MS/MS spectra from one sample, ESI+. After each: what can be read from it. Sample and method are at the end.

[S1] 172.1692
55.0545 (4, C4H7+), 56.0578 (2), 56.9650 (4), 57.0701 (9, C4H9+ (piece *CCCC)), 67.0542 (3, C5H7+), 69.0699 (4, C5H9+), 71.0491 (1, C4H7O+), 71.0855 (3, C5H11+ (piece *CCCCC)), 72.0443 (3, C3H6NO+), 72.0807 (4, C4H10N+), 73.0477 (1), 74.0599 (8, C3H8NO+ (loss of C7H14)), 81.0697 (1, C6H9+ (loss of C4H13NO)), 83.0855 (2, C6H11+ (loss of C4H11NO)), 84.0443 (1), 84.0887 (1), 88.0755 (24, C4H10NO+ (piece *CCCC(N)=O)), 89.0708 (2), 95.0853 (2, C7H11+ (loss of C3H11NO)), 97.0648 (1), 100.0755 (1, C5H10NO+ (piece *CCCCC(N)=O)), 102.0912 (13, C5H12NO+ (piece *CCCCC(N)=O)), 109.1011 (4, C8H13+ (loss of C2H9NO)), 116.1068 (4, C6H14NO+ (piece *CCCCCC(N)=O)), 126.0911 (2), 130.9662 (2), 136.0698 (1), 172.1692 (100, C10H22NO+ precursor)
Best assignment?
[M+H]+ of C10H21NO, probably Decanamide, CCCCCCCCCC(N)=O. Likely class: Fatty Acyls. Observed at 168 s.
Ranked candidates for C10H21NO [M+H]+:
Decanamide, CCCCCCCCCC(N)=O (0.70)
other (0.30)

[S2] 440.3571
55.0544 (3), 57.0701 (30, C4H9+), 59.0493 (18, C3H7O+), 69.0699 (2), 71.0855 (25, C5H11+), 73.0648 (5, C4H9O+), 83.0854 (4), 85.1010 (23, C6H13+), 87.0438 (3), 89.0595 (100, C4H9O2+), 99.1166 (2), 117.0907 (4, C6H13O2+), 130.0863 (2), 133.0857 (46, C6H13O3+), 141.1638 (2), 173.1534 (3), 177.0549 (3), 177.1119 (16, C8H17O4+), 195.1224 (3), 221.1379 (3), 229.2159 (11, C14H29O2+), 239.1485 (2), 273.2426 (5), 283.1745 (28, C12H27O7+), 379.3054 (2), 423.3307 (44, C22H47O7+ (loss of NH3)), 440.3567 (2, C22H50NO7+ precursor)
Annotation?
[M+NH4]+ of C22H46O7; a weak lead is CCCCCCCCCCOCCOCCOCCOCCOCCOCCO or something close to it. Likely class: Organooxygen compounds. Observed at 179 s.
Ranked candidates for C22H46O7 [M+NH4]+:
CCCCCCCCCCOCCOCCOCCOCCOCCOCCO (0.63)
CC(C)CCCCCCCOCCOCCOCCOCCOCCOCCO (0.06)
other (0.31)

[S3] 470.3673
57.0701 (23, C4H9+), 59.0493 (3), 69.0699 (4), 71.0855 (36, C5H11+), 73.0646 (7, C4H9O+), 85.1010 (20, C6H13+), 86.0963 (5), 87.0440 (3), 89.0595 (100, C4H9O2+), 104.1068 (4), 117.0909 (5, C6H13O2+), 133.0857 (49, C6H13O3+), 177.1119 (16, C8H17O4+), 184.0734 (5), 212.2008 (3), 215.1998 (11, C13H27O2+), 221.1381 (4, C10H21O5+), 239.1482 (3), 259.2263 (8), 283.1757 (3), 327.2010 (16, C14H31O8+), 453.3414 (36, C23H49O8+ (loss of NH3)), 470.3674 (3, C23H52NO8+ precursor)
What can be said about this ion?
[M+NH4]+ of C23H48O8; best candidate, uncertain: CCCCCCCCCOCCOCCOCCOCCOCCOCCOCCO. Likely class: Organooxygen compounds. Observed at 175 s.
Ranked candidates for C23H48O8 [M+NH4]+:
CCCCCCCCCOCCOCCOCCOCCOCCOCCOCCO (0.60)
other (0.40)

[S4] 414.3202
55.0545 (4, C4H7+), 67.0543 (9, C5H7+), 69.0699 (4, C5H9+), 71.0855 (8, C5H11+), 79.0540 (8, C6H7+), 81.0334 (5, C5H5O+), 81.0698 (11, C6H9+), 83.0490 (4), 91.0540 (6, C7H7+), 93.0697 (12, C7H9+), 95.0490 (5, C6H7O+), 95.0853 (8, C7H11+), 99.0805 (4), 105.0697 (5, C8H9+), 107.0854 (7, C8H11+), 109.1009 (5, C8H13+), 119.0852 (4), 121.1012 (4, C9H13+), 133.1011 (4), 135.1167 (5, C10H15+), 147.1165 (3), 151.1114 (7, C10H15O+), 179.1428 (12, C12H19O+), 277.2158 (24), 351.2522 (100, C21H35O4+ (loss of C2H9NO)), 355.1235 (7), 373.1340 (6), 396.2240 (4)
Annotation?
The ion is C23H44NO5+. Likely class: Fatty Acyls. A better scan would help confirm this. Observed at 175 s.

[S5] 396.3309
55.0544 (3), 57.0701 (29, C4H9+), 67.0542 (5, C5H7+), 69.0699 (2), 71.0855 (28, C5H11+), 81.0697 (4, C6H9+), 83.0852 (4), 85.1011 (20, C6H13+), 86.0962 (2), 89.0596 (100, C4H9O2+), 95.0854 (2), 133.0859 (44, C6H13O3+), 151.0968 (4, C6H15O4+), 177.1119 (10, C8H17O4+), 229.2162 (7), 239.1486 (37, C10H23O6+), 273.2427 (4), 337.1454 (2), 355.1779 (4), 379.2588 (2), 379.3050 (48, C20H43O6+ (loss of NH3))
Best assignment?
[M+NH4]+ of C20H42O6; a weak lead is 2-[2-[2-[2-(2-decoxyethoxy)ethoxy]ethoxy]ethoxy]ethanol, CCCCCCCCCCOCCOCCOCCOCCOCCO or something close to it. Likely class: Organooxygen compounds. Observed at 180 s.
Ranked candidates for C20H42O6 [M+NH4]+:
2-[2-[2-[2-(2-decoxyethoxy)ethoxy]ethoxy]ethoxy]ethanol, CCCCCCCCCCOCCOCCOCCOCCOCCO (0.52)
CCCCC(C)CCCCOCCOCCOCCOCCOCCO (0.06)
CCCCCCC(C)CCOCCOCCOCCOCCOCCO (0.05)
CC(C)CCCCCCCOCCOCCOCCOCCOCCO (0.04)
CCCCCC(C)CCCOCCOCCOCCOCCOCCO (0.04)
other (0.29)

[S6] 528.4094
55.0545 (3), 57.0701 (29, C4H9+), 59.0492 (3), 71.0855 (25, C5H11+), 73.0647 (6, C4H9O+), 83.0854 (3), 85.1011 (23, C6H13+), 87.0440 (6, C4H7O2+), 89.0596 (100, C4H9O2+), 99.1165 (2), 104.1066 (2), 117.0909 (7, C6H13O2+), 130.0861 (3), 133.0857 (52, C6H13O3+), 141.1637 (3), 177.1119 (20, C8H17O4+), 221.1381 (5, C10H21O5+), 229.2158 (11, C14H29O2+), 273.2418 (7, C16H33O3+), 283.1744 (3), 315.0493 (3), 316.0521 (6), 331.0807 (8), 332.0838 (12), 371.2266 (10, C16H35O9+), 387.2878 (3), 511.3831 (19, C26H55O9+ (loss of NH3)), 528.4064 (4, C26H58NO9+ precursor)
Identity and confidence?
[M+NH4]+ of C26H54O9; probably CCCCCCCCCCOCCOCCOCCOCCOCCOCCOCCOCCO or a near isomer. Likely class: Organooxygen compounds. Observed at 178 s.
Ranked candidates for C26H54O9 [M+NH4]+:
CCCCCCCCCCOCCOCCOCCOCCOCCOCCOCCOCCO (0.70)
other (0.30)

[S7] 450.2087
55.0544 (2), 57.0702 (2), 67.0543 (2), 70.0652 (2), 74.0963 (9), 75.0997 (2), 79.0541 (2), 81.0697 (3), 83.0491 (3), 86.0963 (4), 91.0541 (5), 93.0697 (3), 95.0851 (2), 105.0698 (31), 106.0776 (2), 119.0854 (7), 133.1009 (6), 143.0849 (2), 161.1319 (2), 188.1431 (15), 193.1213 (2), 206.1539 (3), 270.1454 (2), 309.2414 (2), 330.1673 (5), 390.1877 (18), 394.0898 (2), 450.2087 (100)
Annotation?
Losses from the precursor: C2H4O2 to 390.1877. By mass alone: 161.1319 C12H17+, 143.0849 C11H11+, 133.1009 C10H13+, 119.0854 C9H11+, 105.0698 C8H9+, 95.0851 C7H11+, 93.0697 C7H9+, 91.0541 C7H7+, 86.0963 C5H12N+, 83.0491 C5H7O+, 81.0697 C6H9+, 79.0541 C6H7+, 74.0963 C4H12N+, 70.0652 C4H8N+, 67.0543 C5H7+, 57.0702 C4H9+, 55.0544 C4H7+. Observed at 168 s.

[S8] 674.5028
55.0544 (4), 57.0701 (33, C4H9+), 59.0494 (5, C3H7O+), 71.0855 (23, C5H11+), 73.0647 (8, C4H9O+), 83.0853 (2), 85.1011 (18, C6H13+), 87.0440 (11, C4H7O2+), 89.0596 (100, C4H9O2+), 97.1012 (3), 99.1167 (3), 117.0909 (11, C6H13O2+), 130.0863 (4), 131.0701 (4), 133.0857 (49, C6H13O3+), 155.1791 (3), 161.1170 (2), 175.0963 (3), 177.1119 (19, C8H17O4+), 199.2061 (2), 221.1384 (4, C10H21O5+), 243.2316 (9, C15H31O2+), 287.2579 (6, C17H35O3+), 503.3053 (3), 657.4749 (3), 674.5014 (2, C33H72NO12+ precursor)
Best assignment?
[M+NH4]+ of C33H68O12; a weak lead is CCCCCCCCCCCOCCOCCOCCOCCOCCOCCOCCOCCOCCOCCOCCO or something close to it. Likely class: Organooxygen compounds. Observed at 181 s.
Ranked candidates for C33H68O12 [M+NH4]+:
CCCCCCCCCCCOCCOCCOCCOCCOCCOCCOCCOCCOCCOCCOCCO (0.65)
other (0.35)

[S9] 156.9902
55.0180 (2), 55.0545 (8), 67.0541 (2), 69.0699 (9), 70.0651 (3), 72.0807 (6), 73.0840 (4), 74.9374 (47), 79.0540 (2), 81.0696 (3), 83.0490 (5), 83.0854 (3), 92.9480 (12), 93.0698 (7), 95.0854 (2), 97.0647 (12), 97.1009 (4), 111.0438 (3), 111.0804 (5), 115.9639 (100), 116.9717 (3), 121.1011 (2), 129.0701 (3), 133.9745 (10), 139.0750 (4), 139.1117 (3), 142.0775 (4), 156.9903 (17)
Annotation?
Reads as inorganic or metal-containing ion. Observed at 180 s.

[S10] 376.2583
57.0701 (36, C4H9+ (piece *C(C)(C)C)), 125.0707 (4, C6H9N2O+), 126.0547 (4, C6H8NO2+), 191.1175 (1), 208.1443 (2, C11H18N3O+), 209.1280 (11, C11H17N2O2+), 210.1120 (1), 218.1283 (4, C12H16N3O+), 219.1122 (2, C12H15N2O2+), 260.1520 (1), 275.1749 (7, C16H23N2O2+ (piece *c1cc(NC(=O)C(C)(C)C)cc(NC(=O)C(C)(C)C)c1)), 292.2013 (9, C16H26N3O2+ (piece *Nc1cc(NC(=O)C(C)(C)C)cc(NC(=O)C(C)(C)C)c1)), 293.1853 (8, C16H25N2O3+ (loss of C5H9N)), 302.1855 (17, C17H24N3O2+ (loss of C4H10O)), 358.2462 (1), 376.2584 (100, C21H34N3O3+ precursor)
Which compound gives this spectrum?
[M+H]+ of C21H33N3O3, probably CC(C)(C)C(=O)Nc1cc(NC(=O)C(C)(C)C)cc(NC(=O)C(C)(C)C)c1. Observed at 169 s.
Ranked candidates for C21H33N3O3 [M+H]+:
CC(C)(C)C(=O)Nc1cc(NC(=O)C(C)(C)C)cc(NC(=O)C(C)(C)C)c1 (0.75)
other (0.25)

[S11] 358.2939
55.0545 (7, C4H7+), 57.0701 (5, C4H9+), 67.0544 (5, C5H7+), 69.0698 (3), 72.0807 (41, C4H10N+), 79.0541 (5, C6H7+), 81.0698 (8, C6H9+), 85.0282 (3), 86.0963 (100, C5H12N+), 91.0539 (3), 93.0697 (6, C7H9+), 95.0854 (5, C7H11+), 105.0697 (3), 107.0852 (3), 109.1011 (3), 119.0852 (3), 146.1173 (26, C7H16NO2+), 185.1646 (46), 213.1594 (31), 245.1850 (5), 275.1745 (7), 302.1853 (10)
Best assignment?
Tentative composition C20H40NO4+. A better scan would help confirm this. Observed at 169 s.

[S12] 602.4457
57.0701 (22, C4H9+), 59.0494 (3), 69.0698 (5, C5H9+), 71.0855 (37, C5H11+), 73.0647 (8, C4H9O+), 85.1010 (19, C6H13+), 86.0962 (3), 87.0438 (9, C4H7O2+), 89.0595 (100, C4H9O2+), 104.1068 (2), 117.0908 (8, C6H13O2+), 127.1479 (2), 130.0861 (3), 131.0701 (2), 133.0857 (50, C6H13O3+), 171.1738 (3), 177.1118 (15, C8H17O4+), 215.2000 (11, C13H27O2+), 221.1382 (5, C10H21O5+), 259.2264 (8, C15H31O3+), 459.2809 (4), 585.4177 (6), 602.4493 (3, C29H64NO11+ precursor)
Identity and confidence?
[M+NH4]+ of C29H60O11; best candidate, uncertain: CCCCCCCCCOCCOCCOCCOCCOCCOCCOCCOCCOCCOCCO. Likely class: Organooxygen compounds. Observed at 174 s.
Ranked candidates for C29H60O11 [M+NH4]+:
CCCCCCCCCOCCOCCOCCOCCOCCOCCOCCOCCOCCOCCO (0.60)
other (0.40)

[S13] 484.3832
55.0545 (2), 57.0701 (29, C4H9+), 59.0493 (3), 71.0855 (22, C5H11+), 73.0647 (6, C4H9O+), 83.0853 (3), 85.1010 (22, C6H13+), 87.0440 (4, C4H7O2+), 89.0595 (100, C4H9O2+), 99.1166 (2), 117.0906 (5, C6H13O2+), 130.0860 (2), 133.0857 (47, C6H13O3+), 141.1635 (2), 177.1118 (17, C8H17O4+), 221.1381 (4, C10H21O5+), 229.2158 (8, C14H29O2+), 273.2419 (7), 283.1739 (3), 327.2007 (15, C14H31O8+), 467.3567 (25, C24H51O8+ (loss of NH3)), 484.3789 (3, C24H54NO8+ precursor)
Identity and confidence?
[M+NH4]+ of C24H50O8; a weak lead is CCCCCCCCCCOCCOCCOCCOCCOCCOCCOCCO or something close to it. Likely class: Organooxygen compounds. Observed at 178 s.
Ranked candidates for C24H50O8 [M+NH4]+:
CCCCCCCCCCOCCOCCOCCOCCOCCOCCOCCO (0.68)
other (0.32)

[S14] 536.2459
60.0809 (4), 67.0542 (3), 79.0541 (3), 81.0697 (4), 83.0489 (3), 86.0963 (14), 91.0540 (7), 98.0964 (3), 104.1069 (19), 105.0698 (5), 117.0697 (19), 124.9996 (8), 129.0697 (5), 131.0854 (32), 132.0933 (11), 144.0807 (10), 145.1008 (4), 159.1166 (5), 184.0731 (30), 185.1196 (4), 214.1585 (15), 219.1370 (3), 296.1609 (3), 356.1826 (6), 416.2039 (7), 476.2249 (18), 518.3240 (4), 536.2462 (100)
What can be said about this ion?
Losses from the precursor: C2H4O2 to 476.2249, C6H12O6 to 356.1826. By mass alone: 159.1166 C12H15+, 145.1008 C11H13+, 144.0807 C10H10N+, 131.0854 C10H11+, 129.0697 C10H9+, 117.0697 C9H9+, 105.0698 C8H9+, 104.1069 C5H14NO+, 98.0964 C6H12N+, 91.0540 C7H7+, 86.0963 C5H12N+, 83.0489 C5H7O+, 81.0697 C6H9+, 79.0541 C6H7+, 67.0542 C5H7+, 60.0809 C3H10N+. Candidate ion formulas, none certain: C25H39NNaO10+ (score 0.28, explains 97%). Observed at 170 s.

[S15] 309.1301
55.0545 (9, C4H7+), 67.0542 (20, C5H7+), 69.0698 (6, C5H9+), 71.0855 (7, C5H11+), 79.0541 (10, C6H7+), 81.0698 (14, C6H9+), 83.0853 (4, C6H11+), 91.0540 (6, C7H7+), 93.0697 (11, C7H9+), 95.0490 (4, C6H7O+), 95.0854 (9, C7H11+), 97.1010 (6, C7H13+), 99.0803 (3, C6H11O+), 105.0697 (5, C8H9+), 107.0853 (9, C8H11+), 109.1010 (6, C8H13+), 119.0854 (5, C9H11+), 121.1009 (5, C9H13+), 125.0959 (5, C8H13O+), 133.1008 (4, C10H13+), 135.1166 (4, C10H15+), 147.1164 (3, C11H15+), 151.1116 (3, C10H15O+), 203.1273 (3, C10H19O4+), 259.2055 (4), 277.2156 (18), 291.1950 (4), 309.1302 (100, C14H22NaO6+ precursor)
What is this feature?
Ion C14H22NaO6+, likely [M+Na]+ of C14H22O6; structure open. This ion alone may not settle the call. Observed at 180 s.

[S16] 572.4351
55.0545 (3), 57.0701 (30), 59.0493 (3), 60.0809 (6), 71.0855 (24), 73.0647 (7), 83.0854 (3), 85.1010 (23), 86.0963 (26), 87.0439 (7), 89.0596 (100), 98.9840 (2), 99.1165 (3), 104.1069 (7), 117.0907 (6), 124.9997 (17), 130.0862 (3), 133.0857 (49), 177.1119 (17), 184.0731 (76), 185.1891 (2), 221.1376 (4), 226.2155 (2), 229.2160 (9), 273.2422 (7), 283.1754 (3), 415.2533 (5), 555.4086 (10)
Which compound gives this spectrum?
Losses from the precursor: NH3 to 555.4086. By mass alone: 133.0857 C6H13O3+, 117.0907 C6H13O2+, 104.1069 C5H14NO+, 89.0596 C4H9O2+, 87.0439 C4H7O2+, 86.0963 C5H12N+, 85.1010 C6H13+, 73.0647 C4H9O+, 71.0855 C5H11+, 60.0809 C3H10N+, 57.0701 C4H9+. Observed at 178 s.

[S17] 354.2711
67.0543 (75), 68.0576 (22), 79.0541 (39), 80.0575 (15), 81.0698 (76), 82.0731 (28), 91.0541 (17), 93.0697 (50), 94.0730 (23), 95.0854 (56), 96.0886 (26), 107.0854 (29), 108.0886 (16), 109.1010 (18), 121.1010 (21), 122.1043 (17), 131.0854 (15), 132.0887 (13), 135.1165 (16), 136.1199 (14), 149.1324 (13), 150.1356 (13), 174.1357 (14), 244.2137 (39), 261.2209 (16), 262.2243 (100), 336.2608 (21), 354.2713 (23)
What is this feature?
The ion is C21H37O4+. What was isolated is the M+1 isotope of that ion. Observed at 174 s.

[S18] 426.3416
55.0545 (10, C4H7+), 57.0701 (11, C4H9+), 60.0810 (13), 67.0542 (11, C5H7+), 69.0699 (6, C5H9+), 71.0855 (25, C5H11+), 79.0539 (7, C6H7+), 81.0698 (14, C6H9+), 83.0853 (7, C6H11+), 85.0283 (100, C4H5O2+), 85.1009 (9, C6H13+), 86.0962 (9), 89.0595 (52, C4H9O2+), 91.0540 (6, C7H7+), 93.0698 (10, C7H9+), 95.0854 (13, C7H11+), 107.0852 (10, C8H11+), 109.1011 (7, C8H13+), 119.0855 (6, C9H11+), 121.1012 (6, C9H13+), 133.0856 (20, C6H13O3+), 133.1010 (6, C10H13+), 145.1010 (6, C11H13+), 177.1118 (7, C8H17O4+), 283.1741 (14, C12H27O7+), 355.2628 (41), 373.2737 (21), 409.3149 (19, C21H45O7+ (loss of NH3))
What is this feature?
[M+NH4]+ of C21H44O7; best candidate, uncertain: CCCCCCCCCOCCOCCOCCOCCOCCOCCO. Likely class: Organooxygen compounds. A better scan would help confirm this. Observed at 176 s.
Ranked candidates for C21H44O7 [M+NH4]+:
CCCCCCCCCOCCOCCOCCOCCOCCOCCO (0.60)
other (0.40)

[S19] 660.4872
55.0545 (2), 57.0701 (29, C4H9+), 71.0855 (22, C5H11+), 73.0647 (8, C4H9O+), 83.0854 (3), 85.1011 (22, C6H13+), 87.0440 (9, C4H7O2+), 89.0596 (100, C4H9O2+), 117.0908 (9, C6H13O2+), 130.0857 (3), 131.0701 (3), 133.0857 (47, C6H13O3+), 141.1636 (3), 177.1118 (18, C8H17O4+), 185.1894 (2), 221.1379 (5, C10H21O5+), 226.2149 (2), 229.2160 (9, C14H29O2+), 273.2417 (7, C16H33O3+), 503.3034 (2), 643.4611 (3), 660.4905 (3, C32H70NO12+ precursor)
Identity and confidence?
[M+NH4]+ of C32H66O12; a weak lead is CCCCCCCCCCOCCOCCOCCOCCOCCOCCOCCOCCOCCOCCOCCO or something close to it. Likely class: Organooxygen compounds. Observed at 177 s.
Ranked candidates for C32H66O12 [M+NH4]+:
CCCCCCCCCCOCCOCCOCCOCCOCCOCCOCCOCCOCCOCCOCCO (0.60)
other (0.40)

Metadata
Sample origin: Mus musculus
MS platform: Q Exactive
Study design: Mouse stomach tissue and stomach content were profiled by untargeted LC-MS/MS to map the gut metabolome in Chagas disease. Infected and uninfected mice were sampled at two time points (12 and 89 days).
Material: stomach tissue
Method: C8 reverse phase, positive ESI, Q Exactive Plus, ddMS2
Title: Mice GIMap Stomach Positive
